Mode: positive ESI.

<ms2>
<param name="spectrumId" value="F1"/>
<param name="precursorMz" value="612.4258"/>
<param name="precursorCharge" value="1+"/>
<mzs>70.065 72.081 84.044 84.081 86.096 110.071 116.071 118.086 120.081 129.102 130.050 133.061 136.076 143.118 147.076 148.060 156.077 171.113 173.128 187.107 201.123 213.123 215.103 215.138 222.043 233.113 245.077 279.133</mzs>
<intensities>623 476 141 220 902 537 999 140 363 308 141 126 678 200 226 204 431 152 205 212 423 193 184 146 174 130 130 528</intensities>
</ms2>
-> Small ions: 147.076 C5H11N2O3+, 143.118 C7H15N2O+, 136.076 C8H10NO+, 130.050 C5H8NO3+, 120.081 C8H10N+, 118.086 C5H12NO2+, 116.071 C5H10NO2+, 110.071 C5H8N3+, 86.096 C5H12N+, 84.081 C5H10N+, 84.044 C4H6NO+, 72.081 C4H10N+, 70.065 C4H8N+. Often a marker: 136.076 (tyrosine immonium), 120.081 (phenylalanine immonium), 110.071 (histidine immonium); isomers are possible. RT 28 s.

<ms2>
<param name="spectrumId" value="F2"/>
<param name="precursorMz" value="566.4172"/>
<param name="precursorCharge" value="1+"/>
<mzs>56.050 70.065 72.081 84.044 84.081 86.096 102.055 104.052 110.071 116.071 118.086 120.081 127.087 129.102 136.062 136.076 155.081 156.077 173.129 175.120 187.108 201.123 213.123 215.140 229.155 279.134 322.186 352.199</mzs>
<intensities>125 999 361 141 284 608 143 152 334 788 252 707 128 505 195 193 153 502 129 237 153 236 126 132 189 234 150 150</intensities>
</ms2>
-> Best ion formula, uncertain: C29H61NO7P+. This spectrum alone may not be enough to confirm it. RT 28 s.
Annotated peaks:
m/z 56.050 C3H6N+
m/z 70.065 C4H8N+
m/z 72.081 C4H10N+
m/z 84.044 C4H6NO+
m/z 84.081 C5H10N+
m/z 86.096 C5H12N+
m/z 102.055 C4H8NO2+
m/z 116.071 C5H10NO2+
m/z 118.086 C5H12NO2+
m/z 120.081 C8H10N+
m/z 136.076 C8H10NO+

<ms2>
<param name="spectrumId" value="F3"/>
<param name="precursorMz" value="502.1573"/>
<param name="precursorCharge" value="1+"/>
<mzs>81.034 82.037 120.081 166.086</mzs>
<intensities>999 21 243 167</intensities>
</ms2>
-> Small ions: 120.081 C8H10N+, 81.034 C5H5O+. Often a marker: 120.081 (phenylalanine immonium); isomers are possible. Candidate ion formulas, none certain: C20H29N3O10P+ 0.21; C25H25N3NaO7+ 0.17. RT 29 s.

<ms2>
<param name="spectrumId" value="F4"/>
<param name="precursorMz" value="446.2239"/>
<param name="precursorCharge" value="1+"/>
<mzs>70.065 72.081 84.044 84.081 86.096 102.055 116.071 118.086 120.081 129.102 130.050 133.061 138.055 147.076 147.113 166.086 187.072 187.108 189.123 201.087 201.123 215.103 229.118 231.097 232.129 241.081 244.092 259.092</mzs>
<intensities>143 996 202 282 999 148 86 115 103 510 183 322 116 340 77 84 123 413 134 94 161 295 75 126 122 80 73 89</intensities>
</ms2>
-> C18H32N5O8+; most likely C18H31N5O8 as [M+H]+. No structure assigned. RT 29 s.
Annotated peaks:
m/z 70.065 C4H8N+
m/z 72.081 C4H10N+
m/z 84.044 C4H6NO+
m/z 84.081 C5H10N+
m/z 86.096 C5H12N+
m/z 102.055 C4H8NO2+
m/z 116.071 C5H10NO2+
m/z 118.086 C5H12NO2+
m/z 120.081 C8H10N+
m/z 129.102 C6H13N2O+
m/z 130.050 C5H8NO3+
m/z 133.061 C4H9N2O3+
m/z 138.055 C7H8NO2+
m/z 147.076 C5H11N2O3+
m/z 147.113 C6H15N2O2+
m/z 166.086 C9H12NO2+
m/z 187.072 C7H11N2O4+
m/z 187.108 C8H15N2O3+
m/z 189.123 C8H17N2O3+
m/z 201.087 C8H13N2O4+
m/z 201.123 C9H17N2O3+
m/z 215.103 C9H15N2O4+
m/z 229.118 C10H17N2O4+
m/z 231.097 C9H15N2O5+
m/z 232.129 C9H18N3O4+
m/z 241.081 C10H13N2O5+
m/z 244.092 C9H14N3O5+
m/z 259.092 C10H15N2O6+

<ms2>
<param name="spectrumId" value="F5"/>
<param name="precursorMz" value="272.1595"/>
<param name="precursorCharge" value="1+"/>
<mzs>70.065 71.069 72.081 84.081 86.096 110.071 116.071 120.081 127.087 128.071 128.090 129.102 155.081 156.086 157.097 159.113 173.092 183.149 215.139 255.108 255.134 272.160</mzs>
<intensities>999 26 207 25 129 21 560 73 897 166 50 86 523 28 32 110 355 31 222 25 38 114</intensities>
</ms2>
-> [M+H]+ of C12H21N3O4; a weak lead is Gly-Pro-Val, CC(C)C(NC(=O)C1CCCN1C(=O)CN)C(=O)O or something close to it. RT 29 s.
Ranked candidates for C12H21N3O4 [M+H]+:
Gly-Pro-Val, CC(C)C(NC(=O)C1CCCN1C(=O)CN)C(=O)O: 0.66
none of these: 0.34
Annotated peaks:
m/z 70.065 C4H8N+
m/z 72.081 C4H10N+
m/z 86.096 C5H12N+
m/z 116.071 C5H10NO2+
m/z 120.081 C8H10N+
m/z 127.087 C6H11N2O+
m/z 128.071 C6H10NO2+
m/z 129.102 C6H13N2O+
m/z 155.081 C7H11N2O2+
m/z 159.113 C7H15N2O2+
m/z 173.092 C7H13N2O3+ loss of C5H9NO
m/z 215.139 C10H19N2O3+ loss of C2H3NO
m/z 272.160 precursor

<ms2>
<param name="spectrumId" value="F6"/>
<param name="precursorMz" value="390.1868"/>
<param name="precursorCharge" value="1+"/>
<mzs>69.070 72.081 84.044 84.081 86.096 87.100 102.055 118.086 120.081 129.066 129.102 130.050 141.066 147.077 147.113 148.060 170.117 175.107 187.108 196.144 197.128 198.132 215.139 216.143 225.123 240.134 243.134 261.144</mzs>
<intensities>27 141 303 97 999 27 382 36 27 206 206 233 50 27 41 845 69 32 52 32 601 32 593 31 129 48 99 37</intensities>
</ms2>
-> [M+H]+ of C16H27N3O8; a weak lead is Leu-Glu-Glu, CC(C)CC(N)C(=O)NC(CCC(=O)O)C(=O)NC(CCC(=O)O)C(=O)O or something close to it. RT 30 s.
Ranked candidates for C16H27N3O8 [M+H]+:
Leu-Glu-Glu, CC(C)CC(N)C(=O)NC(CCC(=O)O)C(=O)NC(CCC(=O)O)C(=O)O: 0.40
Ile-Glu-Glu, CCC(C)C(N)C(=O)NC(CCC(=O)O)C(=O)NC(CCC(=O)O)C(=O)O: 0.06
none of these: 0.54
Annotated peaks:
m/z 72.081 C4H10N+
m/z 84.044 C4H6NO+
m/z 84.081 C5H10N+
m/z 86.096 C5H12N+
m/z 102.055 C4H8NO2+
m/z 129.066 C5H9N2O2+
m/z 129.102 C6H13N2O+
m/z 130.050 C5H8NO3+
m/z 141.066 C6H9N2O2+
m/z 147.113 C6H15N2O2+
m/z 148.060 C5H10NO4+
m/z 170.117 C9H16NO2+
m/z 187.108 C8H15N2O3+
m/z 197.128 C10H17N2O2+
m/z 215.139 C10H19N2O3+
m/z 225.123 C11H17N2O3+
m/z 240.134 C11H18N3O3+
m/z 243.134 C11H19N2O4+

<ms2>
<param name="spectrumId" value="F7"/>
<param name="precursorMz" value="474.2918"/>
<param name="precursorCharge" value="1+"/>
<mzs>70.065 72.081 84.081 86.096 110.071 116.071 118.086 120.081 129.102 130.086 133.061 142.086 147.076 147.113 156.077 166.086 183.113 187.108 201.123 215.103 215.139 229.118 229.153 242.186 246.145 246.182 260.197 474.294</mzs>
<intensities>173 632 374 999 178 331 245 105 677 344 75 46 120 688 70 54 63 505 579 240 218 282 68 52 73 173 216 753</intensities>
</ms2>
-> C21H40N5O7+; most likely C21H39N5O7 as [M+H]+. No structure assigned. A better scan would help confirm this. RT 30 s.
Annotated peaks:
m/z 70.065 C4H8N+
m/z 72.081 C4H10N+
m/z 84.081 C5H10N+
m/z 86.096 C5H12N+
m/z 110.071 C5H8N3+
m/z 116.071 C5H10NO2+
m/z 118.086 C5H12NO2+
m/z 120.081 C8H10N+
m/z 129.102 C6H13N2O+
m/z 130.086 C6H12NO2+
m/z 133.061 C4H9N2O3+
m/z 142.086 C7H12NO2+
m/z 147.076 C5H11N2O3+
m/z 147.113 C6H15N2O2+
m/z 156.077 C6H10N3O2+
m/z 166.086 C9H12NO2+
m/z 183.113 C9H15N2O2+
m/z 187.108 C8H15N2O3+
m/z 201.123 C9H17N2O3+
m/z 215.103 C9H15N2O4+
m/z 215.139 C10H19N2O3+
m/z 229.118 C10H17N2O4+
m/z 242.186 C12H24N3O2+
m/z 246.145 C10H20N3O4+
m/z 246.182 C11H24N3O3+
m/z 260.197 C12H26N3O3+
m/z 474.294 precursor

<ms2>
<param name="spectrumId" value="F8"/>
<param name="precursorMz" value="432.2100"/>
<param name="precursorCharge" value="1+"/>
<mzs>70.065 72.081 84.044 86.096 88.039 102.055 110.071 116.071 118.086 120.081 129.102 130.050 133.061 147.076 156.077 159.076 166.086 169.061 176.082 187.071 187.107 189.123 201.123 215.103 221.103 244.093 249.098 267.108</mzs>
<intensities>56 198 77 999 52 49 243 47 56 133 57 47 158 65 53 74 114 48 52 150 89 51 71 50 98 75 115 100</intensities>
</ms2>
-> Best ion formula, uncertain: C17H30N5O8+. RT 30 s.
Annotated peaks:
m/z 70.065 C4H8N+
m/z 72.081 C4H10N+
m/z 84.044 C4H6NO+
m/z 86.096 C5H12N+
m/z 88.039 C3H6NO2+
m/z 102.055 C4H8NO2+
m/z 110.071 C5H8N3+
m/z 116.071 C5H10NO2+
m/z 118.086 C5H12NO2+
m/z 120.081 C8H10N+
m/z 129.102 C6H13N2O+
m/z 130.050 C5H8NO3+
m/z 133.061 C4H9N2O3+
m/z 147.076 C5H11N2O3+
m/z 156.077 C6H10N3O2+
m/z 159.076 C6H11N2O3+
m/z 166.086 C9H12NO2+
m/z 169.061 C7H9N2O3+
m/z 176.082 C9H10N3O+
m/z 187.071 C7H11N2O4+
m/z 187.107 C8H15N2O3+
m/z 189.123 C8H17N2O3+
m/z 201.123 C9H17N2O3+
m/z 215.103 C9H15N2O4+
m/z 221.103 C10H13N4O2+
m/z 244.093 C9H14N3O5+
m/z 249.098 C10H17O7+

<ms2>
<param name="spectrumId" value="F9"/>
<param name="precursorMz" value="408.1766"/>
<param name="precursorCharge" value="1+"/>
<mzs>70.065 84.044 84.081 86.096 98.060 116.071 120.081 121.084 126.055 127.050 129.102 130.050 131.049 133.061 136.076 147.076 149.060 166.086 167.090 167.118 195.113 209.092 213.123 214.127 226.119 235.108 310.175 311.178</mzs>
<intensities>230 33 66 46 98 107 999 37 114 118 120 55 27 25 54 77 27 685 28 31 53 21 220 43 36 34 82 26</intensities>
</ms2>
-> C19H26N3O7+; most likely C19H25N3O7 as [M+H]+. No structure assigned. RT 31 s.
Annotated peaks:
m/z 70.065 C4H8N+
m/z 84.081 C5H10N+
m/z 86.096 C5H12N+
m/z 98.060 C5H8NO+
m/z 116.071 C5H10NO2+
m/z 120.081 C8H10N+
m/z 126.055 C6H8NO2+
m/z 127.050 C5H7N2O2+
m/z 129.102 C6H13N2O+
m/z 130.050 C5H8NO3+
m/z 136.076 C8H10NO+
m/z 147.076 C5H11N2O3+
m/z 166.086 C9H12NO2+
m/z 195.113 C10H15N2O2+
m/z 213.123 C10H17N2O3+
m/z 310.175 C15H24N3O4+ loss of C4H2O3

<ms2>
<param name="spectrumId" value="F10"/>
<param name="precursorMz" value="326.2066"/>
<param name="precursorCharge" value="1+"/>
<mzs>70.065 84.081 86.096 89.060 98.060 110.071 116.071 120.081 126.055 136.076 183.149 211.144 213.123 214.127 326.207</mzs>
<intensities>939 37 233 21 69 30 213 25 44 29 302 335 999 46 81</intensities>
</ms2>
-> [M+H]+ of C16H27N3O4; a weak lead is Ile-Pro-Pro, CCC(C)C(N)C(=O)N1CCCC1C(=O)N1CCCC1C(=O)O or something close to it. Class: Polypeptides. RT 32 s.
Ranked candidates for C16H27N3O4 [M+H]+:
Ile-Pro-Pro, CCC(C)C(N)C(=O)N1CCCC1C(=O)N1CCCC1C(=O)O: 0.57
Leu-Pro-Pro, CC(C)CC(N)C(=O)N1CCCC1C(=O)N1CCCC1C(=O)O: 0.13
none of these: 0.30
Annotated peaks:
m/z 70.065 C4H8N+
m/z 86.096 C5H12N+
m/z 98.060 C5H8NO+
m/z 116.071 C5H10NO2+
m/z 126.055 C6H8NO2+
m/z 183.149 C10H19N2O+
m/z 211.144 C11H19N2O2+
m/z 213.123 C10H17N2O3+
m/z 326.207 precursor

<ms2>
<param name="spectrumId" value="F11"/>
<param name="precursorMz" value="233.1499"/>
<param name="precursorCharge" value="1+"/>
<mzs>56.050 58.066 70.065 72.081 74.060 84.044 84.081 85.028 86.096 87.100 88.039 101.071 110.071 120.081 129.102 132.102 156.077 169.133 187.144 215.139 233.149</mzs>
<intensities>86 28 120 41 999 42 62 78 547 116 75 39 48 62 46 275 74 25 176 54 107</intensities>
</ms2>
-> C10H21N2O4+; most likely C10H20N2O4 as [M+H]+. No structure assigned. Class: Carboxylic acids and derivatives. RT 32 s.
Ranked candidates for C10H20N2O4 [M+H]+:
Threonylleucine, CC(C)CC(NC(=O)C(N)C(C)O)C(=O)O: 0.30
Thr-Ile, CCC(C)C(NC(=O)C(N)C(C)O)C(=O)O: 0.10
none of these: 0.60
Annotated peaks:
m/z 56.050 C3H6N+
m/z 70.065 C4H8N+
m/z 72.081 C4H10N+
m/z 74.060 C3H8NO+
m/z 84.044 C4H6NO+
m/z 84.081 C5H10N+
m/z 85.028 C4H5O2+
m/z 86.096 C5H12N+
m/z 88.039 C3H6NO2+
m/z 120.081 C8H10N+
m/z 129.102 C6H13N2O+
m/z 132.102 C6H14NO2+
m/z 187.144 C9H19N2O2+ loss of CH2O2
m/z 215.139 C10H19N2O3+ loss of H2O
m/z 233.149 precursor

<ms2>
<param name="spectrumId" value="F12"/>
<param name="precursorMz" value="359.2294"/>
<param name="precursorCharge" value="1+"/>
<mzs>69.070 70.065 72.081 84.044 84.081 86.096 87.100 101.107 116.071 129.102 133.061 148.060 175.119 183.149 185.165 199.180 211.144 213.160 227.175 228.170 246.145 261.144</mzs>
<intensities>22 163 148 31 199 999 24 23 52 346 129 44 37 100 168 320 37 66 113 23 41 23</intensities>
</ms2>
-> [M+H]+ of C16H30N4O5; a weak lead is Ile-Leu-Asn, CCC(C)C(N)C(=O)NC(CC(C)C)C(=O)NC(CC(N)=O)C(=O)O or something close to it. RT 34 s.
Ranked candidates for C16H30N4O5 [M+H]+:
Ile-Leu-Asn, CCC(C)C(N)C(=O)NC(CC(C)C)C(=O)NC(CC(N)=O)C(=O)O: 0.05
Leu-Ile-Asn, CCC(C)C(NC(=O)C(N)CC(C)C)C(=O)NC(CC(N)=O)C(=O)O: 0.04
Leu-Leu-Asn, CC(C)CC(N)C(=O)NC(CC(C)C)C(=O)NC(CC(N)=O)C(=O)O: 0.04
Ile-Ile-Asn, CCC(C)C(N)C(=O)NC(C(=O)NC(CC(N)=O)C(=O)O)C(C)CC: 0.03
none of these: 0.84
Annotated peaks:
m/z 70.065 C4H8N+
m/z 72.081 C4H10N+
m/z 84.081 C5H10N+
m/z 86.096 C5H12N+
m/z 116.071 C5H10NO2+
m/z 129.102 C6H13N2O+
m/z 133.061 C4H9N2O3+
m/z 148.060 C5H10NO4+
m/z 183.149 C10H19N2O+
m/z 185.165 C10H21N2O+
m/z 199.180 C11H23N2O+
m/z 213.160 C11H21N2O2+
m/z 227.175 C12H23N2O2+
m/z 246.145 C10H20N3O4+

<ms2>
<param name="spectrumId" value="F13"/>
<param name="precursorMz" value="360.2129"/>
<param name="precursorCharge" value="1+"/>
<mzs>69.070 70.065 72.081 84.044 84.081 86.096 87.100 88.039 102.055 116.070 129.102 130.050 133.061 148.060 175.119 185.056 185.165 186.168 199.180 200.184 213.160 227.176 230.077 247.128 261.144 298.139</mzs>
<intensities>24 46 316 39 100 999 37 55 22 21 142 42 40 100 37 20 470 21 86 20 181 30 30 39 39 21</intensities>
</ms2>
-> [M+H]+ of C16H29N3O6; a weak lead is Leu-Val-Glu, CC(C)CC(N)C(=O)NC(C(=O)NC(CCC(=O)O)C(=O)O)C(C)C or something close to it. RT 36 s.
Ranked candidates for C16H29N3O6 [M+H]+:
Val-Ile-Glu, CCC(C)C(NC(=O)C(N)C(C)C)C(=O)NC(CCC(=O)O)C(=O)O: 0.06
Leu-Val-Glu, CC(C)CC(N)C(=O)NC(C(=O)NC(CCC(=O)O)C(=O)O)C(C)C: 0.04
Ile-Val-Glu, CCC(C)C(N)C(=O)NC(C(=O)NC(CCC(=O)O)C(=O)O)C(C)C: 0.04
none of these: 0.86
Annotated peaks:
m/z 70.065 C4H8N+
m/z 72.081 C4H10N+
m/z 84.081 C5H10N+
m/z 86.096 C5H12N+
m/z 88.039 C3H6NO2+
m/z 129.102 C6H13N2O+
m/z 130.050 C5H8NO3+
m/z 133.061 C4H9N2O3+
m/z 148.060 C5H10NO4+
m/z 185.165 C10H21N2O+
m/z 199.180 C11H23N2O+
m/z 213.160 C11H21N2O2+

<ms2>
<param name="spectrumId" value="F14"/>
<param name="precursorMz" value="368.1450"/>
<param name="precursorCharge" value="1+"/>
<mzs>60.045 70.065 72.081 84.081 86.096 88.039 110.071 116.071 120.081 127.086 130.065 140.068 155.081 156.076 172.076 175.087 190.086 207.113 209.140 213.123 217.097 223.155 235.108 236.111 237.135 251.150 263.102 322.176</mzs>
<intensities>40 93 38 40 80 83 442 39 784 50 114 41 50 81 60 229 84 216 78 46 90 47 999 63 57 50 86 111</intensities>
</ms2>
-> Likely Asp-Phe-Ser, NC(CC(=O)O)C(=O)NC(Cc1ccccc1)C(=O)NC(CO)C(=O)O or a close isomer (C16H21N3O7, [M+H]+). RT 37 s.
Ranked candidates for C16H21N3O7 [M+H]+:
Asp-Phe-Ser, NC(CC(=O)O)C(=O)NC(Cc1ccccc1)C(=O)NC(CO)C(=O)O: 0.81
none of these: 0.19
Annotated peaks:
m/z 60.045 C2H6NO+
m/z 70.065 C4H8N+
m/z 86.096 C5H12N+
m/z 88.039 C3H6NO2+
m/z 110.071 C5H8N3+
m/z 120.081 C8H10N+
m/z 127.086 C6H11N2O+
m/z 130.065 C9H8N+
m/z 155.081 C7H11N2O2+
m/z 156.076 C6H10N3O2+
m/z 172.076 C11H10NO+
m/z 175.087 C10H11N2O+
m/z 190.086 C11H12NO2+
m/z 207.113 C11H15N2O2+
m/z 213.123 C10H17N2O3+
m/z 217.097 C12H13N2O2+
m/z 235.108 C12H15N2O3+
m/z 263.102 C13H15N2O4+

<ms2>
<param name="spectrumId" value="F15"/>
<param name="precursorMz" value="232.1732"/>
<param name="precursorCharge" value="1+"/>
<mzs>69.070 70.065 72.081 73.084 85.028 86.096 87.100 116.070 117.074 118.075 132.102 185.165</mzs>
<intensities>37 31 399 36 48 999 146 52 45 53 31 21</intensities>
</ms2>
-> [M+H]+ of C11H22N2O3; a weak lead is H-Ile-Val-OH, CCC(C)C(N)C(=O)NC(C(=O)O)C(C)C or something close to it. What was isolated is the M+1 isotope of that ion. RT 39 s.

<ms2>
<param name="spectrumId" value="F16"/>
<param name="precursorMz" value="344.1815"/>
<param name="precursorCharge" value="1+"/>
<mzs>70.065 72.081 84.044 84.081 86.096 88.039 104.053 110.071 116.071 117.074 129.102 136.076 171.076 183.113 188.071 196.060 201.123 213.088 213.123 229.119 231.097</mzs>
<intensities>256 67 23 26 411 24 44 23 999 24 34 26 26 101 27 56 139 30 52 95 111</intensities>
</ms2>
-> [M+H]+ of C15H25N3O6; a weak lead is Leu-Asp-Pro, CC(C)CC(N)C(=O)NC(CC(=O)O)C(=O)N1CCCC1C(=O)O or something close to it. RT 42 s.
Ranked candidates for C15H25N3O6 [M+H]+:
Ile-Asp-Pro, CCC(C)C(N)C(=O)NC(CC(=O)O)C(=O)N1CCCC1C(=O)O: 0.18
Leu-Asp-Pro, CC(C)CC(N)C(=O)NC(CC(=O)O)C(=O)N1CCCC1C(=O)O: 0.17
none of these: 0.65
Annotated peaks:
m/z 70.065 C4H8N+
m/z 72.081 C4H10N+
m/z 86.096 C5H12N+
m/z 116.071 C5H10NO2+
m/z 183.113 C9H15N2O2+
m/z 196.060 C9H10NO4+
m/z 201.123 C9H17N2O3+
m/z 213.123 C10H17N2O3+
m/z 229.119 C10H17N2O4+
m/z 231.097 C9H15N2O5+

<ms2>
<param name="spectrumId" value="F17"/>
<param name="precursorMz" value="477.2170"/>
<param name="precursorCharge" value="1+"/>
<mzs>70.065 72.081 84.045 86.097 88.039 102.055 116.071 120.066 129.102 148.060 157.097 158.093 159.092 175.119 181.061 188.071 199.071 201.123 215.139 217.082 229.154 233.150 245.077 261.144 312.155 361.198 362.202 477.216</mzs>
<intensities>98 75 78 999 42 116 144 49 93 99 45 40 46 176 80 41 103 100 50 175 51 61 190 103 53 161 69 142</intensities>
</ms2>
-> Small ions: 129.102 C6H13N2O+, 116.071 C5H10NO2+, 102.055 C4H8NO2+, 86.097 C5H12N+, 84.045 C4H6NO+, 72.081 C4H10N+, 70.065 C4H8N+. Often a marker: 86.097 (leucine or isoleucine immonium); isomers are possible. RT 43 s.

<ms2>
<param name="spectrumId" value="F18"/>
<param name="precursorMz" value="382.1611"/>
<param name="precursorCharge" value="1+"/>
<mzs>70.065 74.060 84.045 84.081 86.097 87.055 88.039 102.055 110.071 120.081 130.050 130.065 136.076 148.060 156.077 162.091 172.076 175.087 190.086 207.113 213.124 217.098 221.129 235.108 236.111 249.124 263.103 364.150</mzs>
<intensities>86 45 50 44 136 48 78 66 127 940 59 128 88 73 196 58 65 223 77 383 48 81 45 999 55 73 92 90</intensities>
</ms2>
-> Likely Asp-Phe-Thr, CC(O)C(NC(=O)C(Cc1ccccc1)NC(=O)C(N)CC(=O)O)C(=O)O or a close isomer (C17H23N3O7, [M+H]+). RT 44 s.
Ranked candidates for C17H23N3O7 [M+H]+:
Asp-Phe-Thr, CC(O)C(NC(=O)C(Cc1ccccc1)NC(=O)C(N)CC(=O)O)C(=O)O: 0.72
none of these: 0.28
Annotated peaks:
m/z 70.065 C4H8N+
m/z 74.060 C3H8NO+
m/z 84.045 C4H6NO+
m/z 84.081 C5H10N+
m/z 86.097 C5H12N+
m/z 87.055 C3H7N2O+
m/z 88.039 C3H6NO2+
m/z 102.055 C4H8NO2+
m/z 110.071 C5H8N3+
m/z 120.081 C8H10N+
m/z 130.050 C5H8NO3+
m/z 130.065 C9H8N+
m/z 136.076 C8H10NO+
m/z 148.060 C5H10NO4+
m/z 156.077 C6H10N3O2+
m/z 162.091 C10H12NO+
m/z 172.076 C11H10NO+
m/z 175.087 C10H11N2O+
m/z 190.086 C11H12NO2+
m/z 207.113 C11H15N2O2+
m/z 213.124 C10H17N2O3+
m/z 217.098 C12H13N2O2+
m/z 221.129 C12H17N2O2+
m/z 235.108 C12H15N2O3+
m/z 249.124 C13H17N2O3+
m/z 263.103 C13H15N2O4+
m/z 364.150 C17H22N3O6+ loss of H2O

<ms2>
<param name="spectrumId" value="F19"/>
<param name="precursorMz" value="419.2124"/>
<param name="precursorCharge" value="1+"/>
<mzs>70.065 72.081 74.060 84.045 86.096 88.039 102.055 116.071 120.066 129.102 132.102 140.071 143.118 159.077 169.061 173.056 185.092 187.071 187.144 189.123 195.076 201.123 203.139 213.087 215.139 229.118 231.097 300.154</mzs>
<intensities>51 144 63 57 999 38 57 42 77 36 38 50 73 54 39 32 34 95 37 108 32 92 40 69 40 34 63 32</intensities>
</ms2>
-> Best ion formula, uncertain: C17H31N4O8+. RT 44 s.
Annotated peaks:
m/z 70.065 C4H8N+
m/z 72.081 C4H10N+
m/z 74.060 C3H8NO+
m/z 84.045 C4H6NO+
m/z 86.096 C5H12N+
m/z 102.055 C4H8NO2+
m/z 116.071 C5H10NO2+
m/z 120.066 C4H10NO3+
m/z 140.071 C7H10NO2+
m/z 143.118 C7H15N2O+
m/z 159.077 C6H11N2O3+
m/z 187.071 C7H11N2O4+
m/z 189.123 C8H17N2O3+
m/z 201.123 C9H17N2O3+
m/z 203.139 C9H19N2O3+
m/z 213.087 C9H13N2O4+
m/z 231.097 C9H15N2O5+

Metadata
Source given for the study: environmental samples
MS platform: Q Exactive
Study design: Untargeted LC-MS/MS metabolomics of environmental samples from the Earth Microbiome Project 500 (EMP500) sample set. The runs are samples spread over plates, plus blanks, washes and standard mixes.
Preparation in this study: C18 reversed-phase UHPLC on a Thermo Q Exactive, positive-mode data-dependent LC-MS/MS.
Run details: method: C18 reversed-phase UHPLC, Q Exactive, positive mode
Data set: EMP 500 Metabolomics
Repository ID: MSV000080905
